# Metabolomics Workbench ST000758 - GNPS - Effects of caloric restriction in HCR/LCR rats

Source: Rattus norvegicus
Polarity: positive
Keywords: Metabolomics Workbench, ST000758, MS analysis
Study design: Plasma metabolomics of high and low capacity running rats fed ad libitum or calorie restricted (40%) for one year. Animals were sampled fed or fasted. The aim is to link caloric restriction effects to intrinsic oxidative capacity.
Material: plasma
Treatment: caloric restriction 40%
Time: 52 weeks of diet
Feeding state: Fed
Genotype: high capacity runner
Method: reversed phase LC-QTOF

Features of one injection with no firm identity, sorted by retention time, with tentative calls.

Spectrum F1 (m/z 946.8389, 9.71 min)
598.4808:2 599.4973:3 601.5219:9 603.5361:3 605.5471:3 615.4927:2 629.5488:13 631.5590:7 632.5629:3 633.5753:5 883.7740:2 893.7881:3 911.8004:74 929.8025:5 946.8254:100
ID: Best ion formula, uncertain: C59H110NO7+. The selected precursor is its M+2 isotope peak.

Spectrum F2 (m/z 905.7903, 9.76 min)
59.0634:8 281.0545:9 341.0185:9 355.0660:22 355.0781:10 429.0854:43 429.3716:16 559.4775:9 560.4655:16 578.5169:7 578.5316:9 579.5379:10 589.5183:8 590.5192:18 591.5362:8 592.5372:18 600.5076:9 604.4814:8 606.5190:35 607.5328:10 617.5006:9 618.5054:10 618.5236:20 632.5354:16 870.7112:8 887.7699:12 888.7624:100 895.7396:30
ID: Best ion formula, uncertain: C55H105N2O7+. Another ion of the same compound would help confirm this. Confidence 0.64.
Peaks:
560.4655 C35H62NO4+
578.5169 C36H68NO4+
579.5379 C37H71O4+
590.5192 C37H68NO4+
607.5328 C38H71O5+
618.5054 C38H68NO5+
888.7624 C55H102NO7+ loss of NH3

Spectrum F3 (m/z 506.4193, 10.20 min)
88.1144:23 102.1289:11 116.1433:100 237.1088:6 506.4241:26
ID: Fragments with one fitting formula: 116.1433 C7H18N+, 102.1289 C6H16N+.

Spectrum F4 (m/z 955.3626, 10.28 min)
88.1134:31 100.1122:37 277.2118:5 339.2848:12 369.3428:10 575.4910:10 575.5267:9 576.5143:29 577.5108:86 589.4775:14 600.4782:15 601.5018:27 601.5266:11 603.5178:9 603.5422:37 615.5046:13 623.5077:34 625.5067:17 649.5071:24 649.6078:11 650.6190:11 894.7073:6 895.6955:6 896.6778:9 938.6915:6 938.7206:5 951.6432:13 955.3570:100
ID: Fragments with one fitting formula: 100.1122 C6H14N+, 88.1134 C5H14N+.

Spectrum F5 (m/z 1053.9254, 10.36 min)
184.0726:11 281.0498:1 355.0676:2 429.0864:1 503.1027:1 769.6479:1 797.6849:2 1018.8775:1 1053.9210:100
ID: C63H126N2O7P+; most likely C63H125N2O7P as [M+H]+. No structure assigned. Confidence 0.72.
Peaks:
184.0726 C5H15NO4P+
769.6479 C46H90O6P+
1053.9210 precursor
Structure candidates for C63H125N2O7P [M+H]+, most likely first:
CCCCCCCCCCCCCC=CC(OC(=O)CCCCCCCCCCCCCCC)C(COP(=O)([O-])OCC[N+](C)(C)C)NC(=O)CCCCCCCCCCCCCCCCCCCCCCC 0.10
CCCCCCCCCCCC=CC(OC(=O)CCCCCCCCCCCCCCC)C(COP(=O)([O-])OCC[N+](C)(C)C)NC(=O)CCCCCCCCCCCCCCCCCCCCCCCCC 0.04
other 0.86

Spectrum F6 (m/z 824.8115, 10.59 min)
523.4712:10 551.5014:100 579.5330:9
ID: Best ion formula, uncertain: C52H106NO5+. Much of the strong signal is not assigned to this ion.

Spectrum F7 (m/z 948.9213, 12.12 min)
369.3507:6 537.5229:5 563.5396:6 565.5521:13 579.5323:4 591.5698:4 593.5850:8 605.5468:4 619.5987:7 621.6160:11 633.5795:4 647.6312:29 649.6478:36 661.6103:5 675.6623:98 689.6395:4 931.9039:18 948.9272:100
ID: Best ion formula, uncertain: C61H122NO5+.
Peaks:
369.3507 C27H45+
537.5229 C35H69O3+
563.5396 C37H71O3+
565.5521 C37H73O3+
579.5323 C37H71O4+
591.5698 C39H75O3+
593.5850 C39H77O3+
619.5987 C41H79O3+
621.6160 C41H81O3+
647.6312 C43H83O3+
649.6478 C43H85O3+
675.6623 C45H87O3+
931.9039 C61H119O5+ loss of NH3
948.9272 precursor

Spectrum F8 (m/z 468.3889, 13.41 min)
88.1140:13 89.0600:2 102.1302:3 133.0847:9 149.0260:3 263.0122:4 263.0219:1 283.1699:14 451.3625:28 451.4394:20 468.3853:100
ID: Neutral losses: NH3 to 451.3625. Fragments with one fitting formula: 89.0600 C4H9O2+.
